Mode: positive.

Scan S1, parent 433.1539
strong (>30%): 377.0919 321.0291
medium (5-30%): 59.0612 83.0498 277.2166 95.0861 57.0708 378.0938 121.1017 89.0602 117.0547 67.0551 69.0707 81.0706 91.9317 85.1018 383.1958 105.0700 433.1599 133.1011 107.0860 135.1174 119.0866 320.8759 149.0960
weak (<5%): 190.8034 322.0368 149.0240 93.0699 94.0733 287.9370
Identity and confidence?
Neutral losses: C4H8 to 377.0919. Low-mass fragments fit 135.1174 C10H15+, 121.1017 C9H13+, 119.0866 C9H11+, 117.0547 C5H9O3+, 107.0860 C8H11+, 105.0700 C8H9+, 95.0861 C7H11+, 89.0602 C4H9O2+, 85.1018 C6H13+, 81.0706 C6H9+, 69.0707 C5H9+, 67.0551 C5H7+, 59.0612 C2H7N2+, 57.0708 C4H9+. Formula candidates: C20H25N4O5S+ 0.10. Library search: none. Observed at 253 s.

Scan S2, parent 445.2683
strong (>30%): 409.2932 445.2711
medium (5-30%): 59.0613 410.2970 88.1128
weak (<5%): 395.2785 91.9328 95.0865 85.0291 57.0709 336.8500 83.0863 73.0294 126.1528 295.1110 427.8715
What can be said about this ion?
Neutral losses: HCl to 409.2932. Low-mass fragments fit 88.1128 C5H14N+, 59.0613 C2H7N2+. No confident formula. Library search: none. Observed at 253 s.

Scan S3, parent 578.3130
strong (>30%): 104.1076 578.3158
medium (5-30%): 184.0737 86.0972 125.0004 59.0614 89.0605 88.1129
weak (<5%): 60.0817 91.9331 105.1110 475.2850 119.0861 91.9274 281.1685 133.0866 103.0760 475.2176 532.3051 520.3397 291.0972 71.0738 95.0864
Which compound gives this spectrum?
Low-mass fragments fit 104.1076 C5H14NO+, 89.0605 C4H9O2+, 88.1129 C5H14N+, 86.0972 C5H12N+, 59.0614 C2H7N2+. No confident formula. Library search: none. Observed at 254 s.

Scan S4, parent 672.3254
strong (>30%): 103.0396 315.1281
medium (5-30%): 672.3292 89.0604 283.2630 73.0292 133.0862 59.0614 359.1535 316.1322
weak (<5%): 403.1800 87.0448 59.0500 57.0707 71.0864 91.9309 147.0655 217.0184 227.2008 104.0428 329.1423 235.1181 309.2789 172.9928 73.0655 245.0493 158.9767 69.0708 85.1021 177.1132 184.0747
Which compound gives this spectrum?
Low-mass fragments fit 103.0396 C4H7O3+, 89.0604 C4H9O2+, 73.0292 C3H5O2+, 59.0614 C2H7N2+. Formula candidates: C32H50NO14+ 0.16. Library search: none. Observed at 254 s.

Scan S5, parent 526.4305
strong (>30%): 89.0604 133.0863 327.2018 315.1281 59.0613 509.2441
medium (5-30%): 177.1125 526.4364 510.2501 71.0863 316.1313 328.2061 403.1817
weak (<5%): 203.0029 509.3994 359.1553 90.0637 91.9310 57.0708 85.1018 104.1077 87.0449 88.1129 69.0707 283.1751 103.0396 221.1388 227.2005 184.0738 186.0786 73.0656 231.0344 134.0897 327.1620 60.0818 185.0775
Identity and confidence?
[M+NH4]+ of C27H56O8; a weak lead is CCCCCCCCCCCCCOCCOCCOCCOCCOCCOCCOCCO or something close to it. This scan alone may not settle the call. Observed at 255 s.
Peak assignments: 526.4364: C27H60NO8+ (precursor) | 327.2018: C14H31O8+ (loss of C13H29N) | 71.0863: C5H11+
Candidates for C27H56O8 [M+NH4]+, with the chance of each: CCCCCCCCCCCCCOCCOCCOCCOCCOCCOCCOCCO (56%) | CC(C)CCCCCCCCCCOCCOCCOCCOCCOCCOCCOCCO (3%) | none of these (41%)

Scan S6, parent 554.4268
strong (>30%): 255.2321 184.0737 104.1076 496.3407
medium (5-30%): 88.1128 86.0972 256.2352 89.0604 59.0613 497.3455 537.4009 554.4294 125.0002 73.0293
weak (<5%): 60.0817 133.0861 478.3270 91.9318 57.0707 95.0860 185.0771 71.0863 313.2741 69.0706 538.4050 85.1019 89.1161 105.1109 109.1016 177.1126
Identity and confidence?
Low-mass fragments fit 104.1076 C5H14NO+, 89.0604 C4H9O2+, 88.1128 C5H14N+, 86.0972 C5H12N+, 73.0293 C3H5O2+, 59.0613 C2H7N2+. No confident formula. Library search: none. Observed at 255 s.

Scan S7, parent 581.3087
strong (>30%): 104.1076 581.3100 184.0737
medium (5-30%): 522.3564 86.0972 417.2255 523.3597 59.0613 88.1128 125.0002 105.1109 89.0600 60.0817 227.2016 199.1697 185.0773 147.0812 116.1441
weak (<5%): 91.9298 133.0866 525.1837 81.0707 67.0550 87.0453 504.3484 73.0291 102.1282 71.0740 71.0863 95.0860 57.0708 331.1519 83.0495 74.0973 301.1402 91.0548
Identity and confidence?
Low-mass fragments fit 116.1441 C7H18N+, 104.1076 C5H14NO+, 89.0600 C4H9O2+, 88.1128 C5H14N+, 86.0972 C5H12N+, 60.0817 C3H10N+, 59.0613 C2H7N2+. No confident formula. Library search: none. Observed at 255 s.

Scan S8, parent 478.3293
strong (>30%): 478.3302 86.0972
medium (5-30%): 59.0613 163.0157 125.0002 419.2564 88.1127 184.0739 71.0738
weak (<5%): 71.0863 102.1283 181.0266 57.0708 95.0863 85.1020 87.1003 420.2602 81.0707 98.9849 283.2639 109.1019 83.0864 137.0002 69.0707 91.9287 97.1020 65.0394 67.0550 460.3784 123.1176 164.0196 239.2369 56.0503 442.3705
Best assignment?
Probably LPC 16:0, C24H50NO7P, as [M+H-H2O]+. Observed at 256 s.
Peak assignments: 478.3302: C24H49NO6P+ (precursor) | 419.2564: C21H40O6P+ (loss of C3H9N) | 184.0739: C5H15NO4P+ | 181.0266: C5H10O5P+ | 163.0157: C5H8O4P+ | 125.0002: C2H6O4P+ | 102.1283: C6H16N+ | 95.0863: C7H11+ | 88.1127: C5H14N+ | 86.0972: C5H12N+ | 85.1020: C6H13+ | 71.0863: C5H11+ | 57.0708: C4H9+

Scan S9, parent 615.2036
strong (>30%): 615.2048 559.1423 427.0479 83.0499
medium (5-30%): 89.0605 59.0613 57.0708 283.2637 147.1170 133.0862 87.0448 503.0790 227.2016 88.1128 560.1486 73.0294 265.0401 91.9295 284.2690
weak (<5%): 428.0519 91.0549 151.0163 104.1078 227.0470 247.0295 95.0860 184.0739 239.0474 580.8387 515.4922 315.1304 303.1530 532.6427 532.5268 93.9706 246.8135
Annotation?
Neutral losses: C4H8 to 559.1423. Low-mass fragments fit 104.1078 C5H14NO+, 91.0549 C7H7+, 89.0605 C4H9O2+, 88.1128 C5H14N+, 87.0448 C4H7O2+, 73.0294 C3H5O2+, 59.0613 C2H7N2+, 57.0708 C4H9+. Formula candidates: C26H35N2O15+ 0.10. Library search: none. Observed at 256 s.

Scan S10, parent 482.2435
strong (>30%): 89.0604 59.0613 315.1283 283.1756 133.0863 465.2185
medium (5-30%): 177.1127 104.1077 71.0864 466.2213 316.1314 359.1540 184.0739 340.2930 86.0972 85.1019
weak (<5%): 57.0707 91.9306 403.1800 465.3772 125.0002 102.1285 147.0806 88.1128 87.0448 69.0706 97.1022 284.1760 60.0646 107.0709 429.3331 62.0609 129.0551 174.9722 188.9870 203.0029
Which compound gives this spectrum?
Ion formula probably C23H42Cl2NO5+. Observed at 256 s.
Peak assignments: 465.2185: C23H39Cl2O5+ (loss of NH3) | 403.1800: C21H33Cl2O3+ (loss of C2H9NO2) | 184.0739: C6H15ClNO3+ | 85.1019: C6H13+ | 71.0864: C5H11+ | 57.0707: C4H9+
Candidates for C23H38Cl2O5 [M+NH4]+, with the chance of each: CCCCCCCCCc1cc(Cl)c(OCCOCCOCCOCCO)c(Cl)c1 (in silico) (16%) | none of these (84%)

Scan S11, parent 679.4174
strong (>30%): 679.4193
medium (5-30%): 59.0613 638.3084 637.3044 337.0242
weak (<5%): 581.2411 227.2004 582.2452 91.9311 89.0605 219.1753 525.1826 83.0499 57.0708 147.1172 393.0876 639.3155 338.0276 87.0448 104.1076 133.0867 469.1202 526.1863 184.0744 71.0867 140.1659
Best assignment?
Composition C39H60NaO8+; not identified further. This ion alone may not settle the call. Observed at 256 s.

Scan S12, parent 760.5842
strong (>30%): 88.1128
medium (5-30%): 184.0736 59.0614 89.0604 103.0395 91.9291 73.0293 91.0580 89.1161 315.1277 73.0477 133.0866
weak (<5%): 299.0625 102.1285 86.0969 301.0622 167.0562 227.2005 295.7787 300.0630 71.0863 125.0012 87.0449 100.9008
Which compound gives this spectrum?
Likely formula C42H82NO8P ([M+H]+, ion C42H83NO8P+). This scan alone may not settle the call. Observed at 258 s.
Peak assignments: 184.0736: C5H15NO4P+ | 103.0395: C4H7O3+ | 88.1128: C5H14N+ | 73.0293: C3H5O2+

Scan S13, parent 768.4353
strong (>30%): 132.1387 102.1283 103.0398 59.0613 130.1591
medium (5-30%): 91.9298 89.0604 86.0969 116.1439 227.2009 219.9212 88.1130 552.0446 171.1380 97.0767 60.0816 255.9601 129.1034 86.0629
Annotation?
Low-mass fragments fit 132.1387 C7H18NO+, 130.1591 C8H20N+, 116.1439 C7H18N+, 103.0398 C4H7O3+, 102.1283 C6H16N+, 97.0767 C5H9N2+, 89.0604 C4H9O2+, 88.1130 C5H14N+, 86.0969 C5H12N+, 60.0816 C3H10N+, 59.0613 C2H7N2+. No confident formula. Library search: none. Observed at 258 s.

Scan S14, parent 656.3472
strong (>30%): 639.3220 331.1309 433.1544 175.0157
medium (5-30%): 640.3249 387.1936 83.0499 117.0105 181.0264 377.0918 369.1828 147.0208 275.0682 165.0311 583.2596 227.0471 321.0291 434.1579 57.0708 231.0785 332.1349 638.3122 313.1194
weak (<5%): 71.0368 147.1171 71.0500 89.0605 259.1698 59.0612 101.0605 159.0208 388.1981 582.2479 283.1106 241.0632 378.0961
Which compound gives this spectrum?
Neutral losses: NH3 to 639.3220. Low-mass fragments fit 57.0708 C4H9+. No confident formula. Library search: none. Observed at 259 s.

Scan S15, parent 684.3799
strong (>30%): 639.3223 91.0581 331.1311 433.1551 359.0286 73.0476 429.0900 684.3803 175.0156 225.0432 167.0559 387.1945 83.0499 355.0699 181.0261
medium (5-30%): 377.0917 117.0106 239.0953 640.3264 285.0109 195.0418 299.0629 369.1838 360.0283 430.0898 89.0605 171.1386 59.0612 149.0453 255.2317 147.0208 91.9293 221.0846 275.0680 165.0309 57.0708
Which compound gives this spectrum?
Neutral losses: C2H7N to 639.3223. Low-mass fragments fit 89.0605 C4H9O2+, 59.0612 C2H7N2+, 57.0708 C4H9+. No confident formula. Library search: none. Observed at 259 s.

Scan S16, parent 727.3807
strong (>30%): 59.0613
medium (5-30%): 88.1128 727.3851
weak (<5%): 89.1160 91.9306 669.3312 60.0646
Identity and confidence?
Ion formula probably C36H61N2O9P2+. This ion alone may not settle the call. Observed at 260 s.
Peak assignments: 727.3851: C36H61N2O9P2+ (precursor) | 88.1128: C5H14N+ | 59.0613: C2H7N2+

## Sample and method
Organism: Homo sapiens
Instrument: Q-Exactive
Preparation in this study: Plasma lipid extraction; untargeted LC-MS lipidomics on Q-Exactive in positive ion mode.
Material: plasma
Method: positive mode LC-MS, Q-Exactive
Clinical group: normal control
Project: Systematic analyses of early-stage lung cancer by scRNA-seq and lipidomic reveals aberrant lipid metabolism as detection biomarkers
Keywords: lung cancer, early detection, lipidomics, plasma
